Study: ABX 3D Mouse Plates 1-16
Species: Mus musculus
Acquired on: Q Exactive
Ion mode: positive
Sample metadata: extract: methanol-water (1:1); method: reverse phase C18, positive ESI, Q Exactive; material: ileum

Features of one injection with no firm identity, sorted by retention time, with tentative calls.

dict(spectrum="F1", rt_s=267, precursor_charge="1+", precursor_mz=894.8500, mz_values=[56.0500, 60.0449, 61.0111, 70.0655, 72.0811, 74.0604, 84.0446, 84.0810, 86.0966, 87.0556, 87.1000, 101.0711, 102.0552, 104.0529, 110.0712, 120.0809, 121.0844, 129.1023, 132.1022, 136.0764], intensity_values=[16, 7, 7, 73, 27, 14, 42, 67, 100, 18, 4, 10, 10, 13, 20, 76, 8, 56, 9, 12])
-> Low-mass fragments fit 136.0764 C8H10NO+, 132.1022 C6H14NO2+, 129.1023 C6H13N2O+, 120.0809 C8H10N+, 110.0712 C5H8N3+, 102.0552 C4H8NO2+, 101.0711 C4H9N2O+, 87.0556 C3H7N2O+, 86.0966 C5H12N+, 84.0810 C5H10N+, 84.0446 C4H6NO+, 74.0604 C3H8NO+, 72.0811 C4H10N+, 70.0655 C4H8N+, 60.0449 C2H6NO+, 56.0500 C3H6N+. Commonly read as 120.0809 (phenylalanine immonium), 110.0712 (histidine immonium), 86.0966 (leucine or isoleucine immonium), though other structures fit.

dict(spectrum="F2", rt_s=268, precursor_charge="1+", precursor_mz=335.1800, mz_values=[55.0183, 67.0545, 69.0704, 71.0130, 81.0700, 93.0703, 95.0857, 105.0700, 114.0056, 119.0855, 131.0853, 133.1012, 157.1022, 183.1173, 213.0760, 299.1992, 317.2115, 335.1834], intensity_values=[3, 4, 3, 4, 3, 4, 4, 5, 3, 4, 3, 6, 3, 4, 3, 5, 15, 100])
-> Low-mass fragments fit 133.1012 C10H13+, 131.0853 C10H11+, 119.0855 C9H11+, 105.0700 C8H9+, 95.0857 C7H11+, 93.0703 C7H9+, 81.0700 C6H9+, 71.0130 C3H3O2+, 69.0704 C5H9+, 67.0545 C5H7+, 55.0183 C3H3O+.

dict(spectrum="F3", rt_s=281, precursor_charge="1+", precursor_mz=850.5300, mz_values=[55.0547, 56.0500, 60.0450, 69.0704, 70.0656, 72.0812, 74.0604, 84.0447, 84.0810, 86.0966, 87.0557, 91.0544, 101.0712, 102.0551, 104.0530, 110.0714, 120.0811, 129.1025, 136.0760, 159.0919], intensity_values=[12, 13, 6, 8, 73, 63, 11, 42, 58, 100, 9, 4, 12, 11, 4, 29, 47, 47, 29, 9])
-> Low-mass fragments fit 159.0919 C10H11N2+, 136.0760 C8H10NO+, 129.1025 C6H13N2O+, 120.0811 C8H10N+, 110.0714 C5H8N3+, 102.0551 C4H8NO2+, 101.0712 C4H9N2O+, 87.0557 C3H7N2O+, 86.0966 C5H12N+, 84.0810 C5H10N+, 84.0447 C4H6NO+, 74.0604 C3H8NO+, 72.0812 C4H10N+, 70.0656 C4H8N+, 69.0704 C5H9+, 60.0450 C2H6NO+, 56.0500 C3H6N+, 55.0547 C4H7+. Commonly read as 136.0760 (tyrosine immonium), 120.0811 (phenylalanine immonium), 110.0714 (histidine immonium), though other structures fit.

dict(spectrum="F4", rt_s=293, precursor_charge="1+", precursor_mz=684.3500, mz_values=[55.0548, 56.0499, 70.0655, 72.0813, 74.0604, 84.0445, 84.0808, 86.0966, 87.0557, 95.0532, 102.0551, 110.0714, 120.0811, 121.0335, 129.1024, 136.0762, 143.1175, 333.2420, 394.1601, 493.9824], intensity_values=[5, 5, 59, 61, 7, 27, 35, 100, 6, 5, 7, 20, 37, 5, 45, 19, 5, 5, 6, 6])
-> Low-mass fragments fit 136.0762 C8H10NO+, 129.1024 C6H13N2O+, 120.0811 C8H10N+, 110.0714 C5H8N3+, 102.0551 C4H8NO2+, 87.0557 C3H7N2O+, 86.0966 C5H12N+, 84.0808 C5H10N+, 84.0445 C4H6NO+, 74.0604 C3H8NO+, 72.0813 C4H10N+, 70.0655 C4H8N+. Commonly read as 136.0762 (tyrosine immonium), 120.0811 (phenylalanine immonium), 110.0714 (histidine immonium), though other structures fit. Tentative formulas, best first: C36H50N3O10+, score 0.10.

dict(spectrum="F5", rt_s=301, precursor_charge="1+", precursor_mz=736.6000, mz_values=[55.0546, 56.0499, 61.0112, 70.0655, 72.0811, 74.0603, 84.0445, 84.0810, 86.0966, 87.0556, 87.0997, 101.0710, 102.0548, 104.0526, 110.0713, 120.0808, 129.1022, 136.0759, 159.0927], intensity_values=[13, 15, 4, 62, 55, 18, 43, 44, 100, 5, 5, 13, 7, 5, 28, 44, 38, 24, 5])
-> Low-mass fragments fit 136.0759 C8H10NO+, 129.1022 C6H13N2O+, 120.0808 C8H10N+, 110.0713 C5H8N3+, 102.0548 C4H8NO2+, 101.0710 C4H9N2O+, 87.0556 C3H7N2O+, 86.0966 C5H12N+, 84.0810 C5H10N+, 84.0445 C4H6NO+, 74.0603 C3H8NO+, 72.0811 C4H10N+, 70.0655 C4H8N+, 56.0499 C3H6N+, 55.0546 C4H7+. Commonly read as 136.0759 (tyrosine immonium), 120.0808 (phenylalanine immonium), 110.0713 (histidine immonium), though other structures fit.

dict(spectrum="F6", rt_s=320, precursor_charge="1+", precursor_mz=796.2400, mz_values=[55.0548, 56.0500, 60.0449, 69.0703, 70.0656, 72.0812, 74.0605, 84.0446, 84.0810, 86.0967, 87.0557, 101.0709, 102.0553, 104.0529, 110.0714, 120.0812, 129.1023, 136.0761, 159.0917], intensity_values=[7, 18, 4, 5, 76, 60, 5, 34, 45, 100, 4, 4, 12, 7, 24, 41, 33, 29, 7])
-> Low-mass fragments fit 159.0917 C10H11N2+, 136.0761 C8H10NO+, 129.1023 C6H13N2O+, 120.0812 C8H10N+, 110.0714 C5H8N3+, 102.0553 C4H8NO2+, 86.0967 C5H12N+, 84.0810 C5H10N+, 84.0446 C4H6NO+, 74.0605 C3H8NO+, 72.0812 C4H10N+, 70.0656 C4H8N+, 69.0703 C5H9+, 56.0500 C3H6N+, 55.0548 C4H7+. Commonly read as 136.0761 (tyrosine immonium), 120.0812 (phenylalanine immonium), 110.0714 (histidine immonium), though other structures fit.

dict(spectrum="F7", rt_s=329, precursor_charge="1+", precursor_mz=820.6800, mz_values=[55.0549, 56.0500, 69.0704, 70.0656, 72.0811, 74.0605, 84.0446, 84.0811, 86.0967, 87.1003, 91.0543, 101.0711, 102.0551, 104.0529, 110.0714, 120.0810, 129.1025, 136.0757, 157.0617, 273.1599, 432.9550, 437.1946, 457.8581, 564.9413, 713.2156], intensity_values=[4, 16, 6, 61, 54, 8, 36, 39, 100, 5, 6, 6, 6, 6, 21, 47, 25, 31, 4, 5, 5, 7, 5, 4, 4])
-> Low-mass fragments fit 136.0757 C8H10NO+, 129.1025 C6H13N2O+, 120.0810 C8H10N+, 110.0714 C5H8N3+, 102.0551 C4H8NO2+, 101.0711 C4H9N2O+, 91.0543 C7H7+, 86.0967 C5H12N+, 84.0811 C5H10N+, 84.0446 C4H6NO+, 74.0605 C3H8NO+, 72.0811 C4H10N+, 70.0656 C4H8N+, 69.0704 C5H9+, 56.0500 C3H6N+. Commonly read as 136.0757 (tyrosine immonium), 120.0810 (phenylalanine immonium), 110.0714 (histidine immonium), though other structures fit.

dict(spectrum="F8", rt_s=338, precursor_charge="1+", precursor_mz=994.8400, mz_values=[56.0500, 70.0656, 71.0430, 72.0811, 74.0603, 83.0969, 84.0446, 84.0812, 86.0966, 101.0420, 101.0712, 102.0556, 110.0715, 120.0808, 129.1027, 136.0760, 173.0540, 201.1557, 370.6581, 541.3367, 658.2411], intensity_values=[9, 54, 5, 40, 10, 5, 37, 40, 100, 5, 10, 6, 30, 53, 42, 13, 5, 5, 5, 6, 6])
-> Low-mass fragments fit 136.0760 C8H10NO+, 129.1027 C6H13N2O+, 120.0808 C8H10N+, 110.0715 C5H8N3+, 102.0556 C4H8NO2+, 101.0712 C4H9N2O+, 86.0966 C5H12N+, 84.0812 C5H10N+, 84.0446 C4H6NO+, 74.0603 C3H8NO+, 72.0811 C4H10N+, 70.0656 C4H8N+, 56.0500 C3H6N+. Commonly read as 120.0808 (phenylalanine immonium), 110.0715 (histidine immonium), 86.0966 (leucine or isoleucine immonium), though other structures fit.

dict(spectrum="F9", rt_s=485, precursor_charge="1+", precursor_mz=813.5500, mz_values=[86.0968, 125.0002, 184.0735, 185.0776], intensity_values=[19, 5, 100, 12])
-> The ion is C44H79NO10P+. The selected precursor is its M+1 isotope peak.
